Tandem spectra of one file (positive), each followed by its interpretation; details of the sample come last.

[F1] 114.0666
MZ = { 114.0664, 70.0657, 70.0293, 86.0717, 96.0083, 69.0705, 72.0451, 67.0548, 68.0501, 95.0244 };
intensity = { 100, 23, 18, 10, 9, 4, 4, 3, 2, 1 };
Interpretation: Ion C4H8N3O+, likely [M+H]+ of C4H7N3O; structure open. Retention time: 12 s.

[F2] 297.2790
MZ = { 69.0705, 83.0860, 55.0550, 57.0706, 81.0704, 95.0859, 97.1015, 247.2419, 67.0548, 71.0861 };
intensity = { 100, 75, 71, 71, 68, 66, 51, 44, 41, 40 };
label = ["C5H9+", "C6H11+", "C4H7+", "C4H9+", "C6H9+", "C7H11+", "C7H13+", "C18H31+ (loss of CH6O2)", "C5H7+", "C5H11+"]
Interpretation: Tentatively the lipid FA 18:1 methyl ester (C19H36O2, [M+H]+). Retention time: 12 s.

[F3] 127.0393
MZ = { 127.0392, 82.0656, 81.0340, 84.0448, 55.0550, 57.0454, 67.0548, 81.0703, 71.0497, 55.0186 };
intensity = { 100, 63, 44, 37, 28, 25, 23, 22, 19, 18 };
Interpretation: Losses from the precursor: CH2O2 to 81.0340. Low-mass fragments fit 81.0340 C5H5O+, 71.0497 C4H7O+, 67.0548 C5H7+, 57.0454 C2H5N2+, 55.0550 C4H7+, 55.0186 C3H3O+. No formula scored well. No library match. Retention time: 12 s.

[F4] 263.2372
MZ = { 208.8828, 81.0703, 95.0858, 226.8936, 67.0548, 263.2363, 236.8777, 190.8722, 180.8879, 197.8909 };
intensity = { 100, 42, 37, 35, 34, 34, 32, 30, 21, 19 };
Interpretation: The ion is C18H31O+. Retention time: 13 s.

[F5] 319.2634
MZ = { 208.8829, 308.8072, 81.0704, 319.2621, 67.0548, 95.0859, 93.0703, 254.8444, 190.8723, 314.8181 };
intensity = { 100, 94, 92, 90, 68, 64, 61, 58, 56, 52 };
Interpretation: The ion is C21H35O2+. Some main peaks are unassigned, so the spectrum may be mixed. Retention time: 13 s.

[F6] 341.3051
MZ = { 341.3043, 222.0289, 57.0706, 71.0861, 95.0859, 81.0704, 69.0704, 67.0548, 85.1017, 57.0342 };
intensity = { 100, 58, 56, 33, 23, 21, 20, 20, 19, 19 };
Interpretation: Low-mass fragments fit 95.0859 C7H11+, 85.1017 C6H13+, 81.0704 C6H9+, 71.0861 C5H11+, 69.0704 C5H9+, 67.0548 C5H7+, 57.0706 C4H9+, 57.0342 C3H5O+. No formula scored well. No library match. Retention time: 14 s.

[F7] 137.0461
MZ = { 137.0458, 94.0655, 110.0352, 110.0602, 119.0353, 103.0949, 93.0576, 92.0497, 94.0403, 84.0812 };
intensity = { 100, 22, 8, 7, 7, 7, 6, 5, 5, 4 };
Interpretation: Ion C5H5N4O+, likely [M+H]+ of C5H4N4O; structure open. Retention time: 14 s.

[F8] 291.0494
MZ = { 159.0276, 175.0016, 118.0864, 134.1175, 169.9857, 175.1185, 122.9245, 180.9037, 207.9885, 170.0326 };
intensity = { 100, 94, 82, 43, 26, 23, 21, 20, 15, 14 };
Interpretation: No formula scored well. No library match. Retention time: 17 s.

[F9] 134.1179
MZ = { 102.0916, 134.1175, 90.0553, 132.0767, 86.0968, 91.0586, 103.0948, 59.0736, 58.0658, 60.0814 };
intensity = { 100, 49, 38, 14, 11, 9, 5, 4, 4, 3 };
label = ["C5H12NO+ (loss of CH4O)", "precursor", "C3H8NO2+ (loss of C3H8)", "", "C5H12N+ (loss of CH4O2)", "", "", "", "C3H8N+ (loss of C3H8O2)", ""]
Interpretation: The ion is C6H16NO2+. A better scan would help confirm this. Retention time: 19 s.
Possible structures for C6H16NO2 [M]+ (probability): COC(O)C[N+](C)(C)C (in silico), p=0.16; something else, p=0.84

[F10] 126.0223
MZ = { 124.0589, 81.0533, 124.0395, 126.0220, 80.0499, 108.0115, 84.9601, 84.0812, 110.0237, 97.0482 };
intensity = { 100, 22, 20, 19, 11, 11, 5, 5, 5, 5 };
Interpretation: The ion is C2H8NO3S+. Some main peaks are unassigned, so the spectrum may be mixed. Retention time: 23 s.

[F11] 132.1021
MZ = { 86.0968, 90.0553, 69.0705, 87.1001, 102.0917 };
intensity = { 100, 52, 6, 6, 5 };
label = ["C5H12N+ (loss of CH2O2)", "C3H8NO2+ (loss of C3H6)", "C5H9+ (loss of CH5NO2)", "", "C5H12NO+ (loss of CH2O)"]
Interpretation: Tentatively Leucine, CC(C)CC(N)C(=O)O or a related isomer (C6H13NO2, [M+H]+). Retention time: 24 s.
Possible structures for C6H13NO2 [M+H]+ (probability): Leucine, CC(C)CC(N)C(=O)O, p=0.64; Isoleucine, CCC(C)C(N)C(=O)O, p=0.05; something else, p=0.31

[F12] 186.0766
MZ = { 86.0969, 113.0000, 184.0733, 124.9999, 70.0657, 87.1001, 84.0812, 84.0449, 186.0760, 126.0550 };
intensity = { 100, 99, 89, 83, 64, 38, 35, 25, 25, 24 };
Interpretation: Losses from the precursor: C2H4O2 to 126.0550. Low-mass fragments fit 84.0812 C5H10N+, 84.0449 C4H6NO+, 70.0657 C4H8N+. Possible markers: 84.0812 (lysine or pipecolate immonium), 84.0449 (glutamate or glutamine fragment), 70.0657 (proline immonium). No formula scored well. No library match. Retention time: 28 s.

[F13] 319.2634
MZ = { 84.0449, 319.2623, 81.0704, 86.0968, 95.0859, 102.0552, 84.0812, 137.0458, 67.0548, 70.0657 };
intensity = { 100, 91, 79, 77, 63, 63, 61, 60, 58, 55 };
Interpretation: Low-mass fragments fit 102.0552 C4H8NO2+, 95.0859 C7H11+, 86.0968 C5H12N+, 84.0812 C5H10N+, 84.0449 C4H6NO+, 81.0704 C6H9+, 70.0657 C4H8N+, 67.0548 C5H7+. Possible markers: 86.0968 (leucine or isoleucine immonium), 84.0812 (lysine or pipecolate immonium), 84.0449 (glutamate or glutamine fragment). No formula scored well. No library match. Retention time: 30 s.

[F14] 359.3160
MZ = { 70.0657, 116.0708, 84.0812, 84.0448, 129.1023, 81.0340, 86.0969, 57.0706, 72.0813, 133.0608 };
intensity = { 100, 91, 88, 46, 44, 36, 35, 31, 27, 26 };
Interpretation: Low-mass fragments fit 116.0708 C5H10NO2+, 86.0969 C5H12N+, 84.0812 C5H10N+, 84.0448 C4H6NO+, 81.0340 C5H5O+, 72.0813 C4H10N+, 70.0657 C4H8N+, 57.0706 C4H9+. Possible markers: 86.0969 (leucine or isoleucine immonium), 84.0812 (lysine or pipecolate immonium), 84.0448 (glutamate or glutamine fragment). No formula scored well. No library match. Retention time: 30 s.

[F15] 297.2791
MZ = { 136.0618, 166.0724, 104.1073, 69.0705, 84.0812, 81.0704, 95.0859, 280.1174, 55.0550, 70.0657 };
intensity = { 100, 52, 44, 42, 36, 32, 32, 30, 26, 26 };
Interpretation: Low-mass fragments fit 95.0859 C7H11+, 84.0812 C5H10N+, 81.0704 C6H9+, 70.0657 C4H8N+, 69.0705 C5H9+, 55.0550 C4H7+. Possible markers: 84.0812 (lysine or pipecolate immonium), 70.0657 (proline immonium). No formula scored well. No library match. Retention time: 30 s.

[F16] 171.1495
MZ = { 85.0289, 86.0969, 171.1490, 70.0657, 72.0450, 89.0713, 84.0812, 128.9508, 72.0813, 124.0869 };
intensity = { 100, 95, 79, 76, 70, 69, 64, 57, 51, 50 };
label = ["", "C5H12N+ (loss of C4H7NO)", "precursor", "C4H8N+", "C3H6NO+ (loss of C6H13N)", "C3H9N2O+ (loss of C6H10)", "C5H10N+ (loss of C4H9NO)", "", "C4H10N+ (loss of C5H9NO)", ""]
Interpretation: Ion C9H19N2O+, likely [M+H]+ of C9H18N2O; structure open. A better scan would help confirm this. Retention time: 30 s.
Possible structures for C9H18N2O [M+H]+ (probability): 3-Cyclohexyl-1,1-dimethylurea, CN(C)C(=O)NC1CCCCC1, p=0.09; 6-ethyl-1,2,6-trimethyldiazinan-4-one, CCC1(C)CC(=O)CN(C)N1C, p=0.04; something else, p=0.87

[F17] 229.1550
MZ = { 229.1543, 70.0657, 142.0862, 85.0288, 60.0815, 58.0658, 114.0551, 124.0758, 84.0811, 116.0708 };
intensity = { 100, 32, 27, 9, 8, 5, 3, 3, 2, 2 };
label = ["precursor", "C4H8N+", "C7H12NO2+ (loss of C4H9NO)", "C4H5O2+", "C3H10N+", "C3H8N+", "C5H8NO2+", "C7H10NO+", "C5H10N+", "C5H10NO2+"]
Interpretation: Tentatively Tmap, CC(C(=O)N1CCCC1C(=O)[O-])[N+](C)(C)C (C11H21N2O3, [M]+). Likely class: Carboxylic acids and derivatives. Retention time: 31 s.
Possible structures for C11H20N2O3 [M]+ (probability): Tmap, CC(C(=O)N1CCCC1C(=O)[O-])[N+](C)(C)C, p=0.68; something else, p=0.32

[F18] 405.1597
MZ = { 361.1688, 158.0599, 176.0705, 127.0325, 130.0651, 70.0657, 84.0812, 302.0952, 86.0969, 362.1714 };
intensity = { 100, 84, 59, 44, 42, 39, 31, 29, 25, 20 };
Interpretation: Formula candidates: C19H25N4O4S+, score 0.52. Top candidate: [M+H]+ of C19H24N4O4S. Under C19H25N4O4S+: peaks explained: 361.1688 C18H25N4O2S+, 302.0952 C15H16N3O2S+, 176.0705 C10H10NO2+, 158.0599 C10H8NO+, 130.0651 C9H8N+, 127.0325 C5H7N2S+, 86.0969 C5H12N+, 84.0812 C5H10N+, 70.0657 C4H8N+. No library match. Retention time: 32 s.

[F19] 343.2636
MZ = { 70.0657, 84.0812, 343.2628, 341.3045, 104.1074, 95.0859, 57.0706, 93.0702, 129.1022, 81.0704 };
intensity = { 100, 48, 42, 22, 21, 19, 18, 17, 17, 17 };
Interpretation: Low-mass fragments fit 104.1074 C5H14NO+, 95.0859 C7H11+, 93.0702 C7H9+, 84.0812 C5H10N+, 81.0704 C6H9+, 70.0657 C4H8N+, 57.0706 C4H9+. Possible markers: 104.1074 (choline), 84.0812 (lysine or pipecolate immonium), 70.0657 (proline immonium). No formula scored well. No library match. Retention time: 33 s.

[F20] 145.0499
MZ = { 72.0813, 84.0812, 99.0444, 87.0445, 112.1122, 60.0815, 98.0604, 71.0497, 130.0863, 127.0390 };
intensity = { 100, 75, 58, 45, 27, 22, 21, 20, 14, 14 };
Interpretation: Losses from the precursor: H2O to 127.0390, CH2O2 to 99.0444, C2H2O3 to 71.0497. Low-mass fragments fit 99.0444 C5H7O2+, 87.0445 C4H7O2+, 71.0497 C4H7O+. No formula scored well. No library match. Retention time: 33 s.

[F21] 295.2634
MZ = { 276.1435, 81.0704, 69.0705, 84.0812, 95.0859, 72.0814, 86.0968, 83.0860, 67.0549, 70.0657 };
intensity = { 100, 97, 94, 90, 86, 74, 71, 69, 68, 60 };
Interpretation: Low-mass fragments fit 95.0859 C7H11+, 86.0968 C5H12N+, 84.0812 C5H10N+, 83.0860 C6H11+, 81.0704 C6H9+, 72.0814 C4H10N+, 70.0657 C4H8N+, 69.0705 C5H9+, 67.0549 C5H7+. Possible markers: 86.0968 (leucine or isoleucine immonium), 84.0812 (lysine or pipecolate immonium), 70.0657 (proline immonium). No formula scored well. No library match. Retention time: 33 s.

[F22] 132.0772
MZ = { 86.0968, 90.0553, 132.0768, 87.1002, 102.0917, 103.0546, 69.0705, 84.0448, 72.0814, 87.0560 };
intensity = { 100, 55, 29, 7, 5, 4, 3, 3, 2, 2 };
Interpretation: The ion is C4H10N3O2+. Some main peaks are unassigned, so the spectrum may be mixed. Retention time: 35 s.

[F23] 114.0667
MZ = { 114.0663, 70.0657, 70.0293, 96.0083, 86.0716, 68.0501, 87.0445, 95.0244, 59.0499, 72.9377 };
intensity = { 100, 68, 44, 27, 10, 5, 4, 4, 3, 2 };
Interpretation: Ion C4H8N3O+, likely [M+H]+ of C4H7N3O; structure open. Retention time: 35 s.

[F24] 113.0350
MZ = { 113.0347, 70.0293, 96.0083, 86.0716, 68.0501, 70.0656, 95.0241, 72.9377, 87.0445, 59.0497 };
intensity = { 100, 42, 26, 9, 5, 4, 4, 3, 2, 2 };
label = ["precursor", "C3H4NO+ (loss of HNCO)", "C4H2NO2+ (loss of NH3)", "", "", "", "C4H3N2O+ (loss of H2O)", "", "", ""]
Interpretation: Tentatively Uracil, O=c1cc[nH]c(=O)[nH]1 (C4H4N2O2, [M+H]+). Retention time: 36 s.
Possible structures for C4H4N2O2 [M+H]+ (probability): Uracil, O=c1cc[nH]c(=O)[nH]1, p=0.64; something else, p=0.36

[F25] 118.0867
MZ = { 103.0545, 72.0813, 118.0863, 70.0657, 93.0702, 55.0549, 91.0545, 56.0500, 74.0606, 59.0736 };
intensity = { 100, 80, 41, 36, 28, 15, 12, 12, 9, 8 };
label = ["", "C4H10N+ (loss of CH2O2)", "precursor", "C4H8N+ (loss of CH4O2)", "", "C4H7+ (loss of CH5NO2)", "", "C3H6N+ (loss of C2H6O2)", "C3H8NO+ (loss of C2H4O)", ""]
Interpretation: The ion is C5H12NO2+. Retention time: 37 s.

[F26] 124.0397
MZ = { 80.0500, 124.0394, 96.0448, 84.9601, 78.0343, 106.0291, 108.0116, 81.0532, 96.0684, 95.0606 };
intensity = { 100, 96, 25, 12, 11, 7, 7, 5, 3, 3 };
label = ["C5H6N+ (loss of CO2)", "precursor", "C5H6NO+ (loss of CO)", "", "C5H4N+ (loss of CH2O2)", "C6H4NO+ (loss of H2O)", "", "", "", ""]
Interpretation: Tentatively nicotinic acid, O=C(O)c1cccnc1 or a related isomer (C6H5NO2, [M+H]+). Retention time: 38 s.
Possible structures for C6H5NO2 [M+H]+ (probability): nicotinic acid, O=C(O)c1cccnc1, p=0.44; something else, p=0.56

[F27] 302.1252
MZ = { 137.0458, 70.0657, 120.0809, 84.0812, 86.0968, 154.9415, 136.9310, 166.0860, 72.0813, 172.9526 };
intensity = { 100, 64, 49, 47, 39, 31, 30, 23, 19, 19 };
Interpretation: Low-mass fragments fit 120.0809 C8H10N+, 86.0968 C5H12N+, 84.0812 C5H10N+, 72.0813 C4H10N+, 70.0657 C4H8N+. Possible markers: 120.0809 (phenylalanine immonium), 86.0968 (leucine or isoleucine immonium), 84.0812 (lysine or pipecolate immonium). Formula candidates: C14H24NO2S2+, score 0.08. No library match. Retention time: 39 s.

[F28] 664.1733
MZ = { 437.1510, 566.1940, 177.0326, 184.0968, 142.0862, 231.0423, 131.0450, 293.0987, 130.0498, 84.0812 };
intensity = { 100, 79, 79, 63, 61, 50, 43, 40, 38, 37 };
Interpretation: Low-mass fragments fit 130.0498 C5H8NO3+, 84.0812 C5H10N+. Possible markers: 84.0812 (lysine or pipecolate immonium). No formula scored well. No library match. Retention time: 41 s.

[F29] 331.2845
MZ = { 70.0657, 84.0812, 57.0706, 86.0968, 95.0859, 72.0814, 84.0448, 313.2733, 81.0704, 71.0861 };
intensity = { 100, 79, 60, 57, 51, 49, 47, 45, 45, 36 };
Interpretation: Losses from the precursor: H2O to 313.2733. Low-mass fragments fit 95.0859 C7H11+, 86.0968 C5H12N+, 84.0812 C5H10N+, 84.0448 C4H6NO+, 81.0704 C6H9+, 72.0814 C4H10N+, 71.0861 C5H11+, 70.0657 C4H8N+, 57.0706 C4H9+. Possible markers: 86.0968 (leucine or isoleucine immonium), 84.0812 (lysine or pipecolate immonium), 84.0448 (glutamate or glutamine fragment). No formula scored well. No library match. Retention time: 42 s.

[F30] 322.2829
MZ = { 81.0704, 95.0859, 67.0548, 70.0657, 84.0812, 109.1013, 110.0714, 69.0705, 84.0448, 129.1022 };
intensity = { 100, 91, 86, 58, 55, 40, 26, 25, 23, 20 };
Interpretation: Low-mass fragments fit 110.0714 C5H8N3+, 109.1013 C8H13+, 95.0859 C7H11+, 84.0812 C5H10N+, 84.0448 C4H6NO+, 81.0704 C6H9+, 70.0657 C4H8N+, 69.0705 C5H9+, 67.0548 C5H7+. Possible markers: 110.0714 (histidine immonium), 84.0812 (lysine or pipecolate immonium), 84.0448 (glutamate or glutamine fragment). No formula scored well. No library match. Retention time: 44 s.

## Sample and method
Source: Mus musculus
Mass spectrometer: Q Exactive Plus
Run details: intestine segment position: C; treatment: vehicle; health: acute Chagas disease (T. cruzi infected); material: large intestine tissue; time: 10 days of treatment
Dataset: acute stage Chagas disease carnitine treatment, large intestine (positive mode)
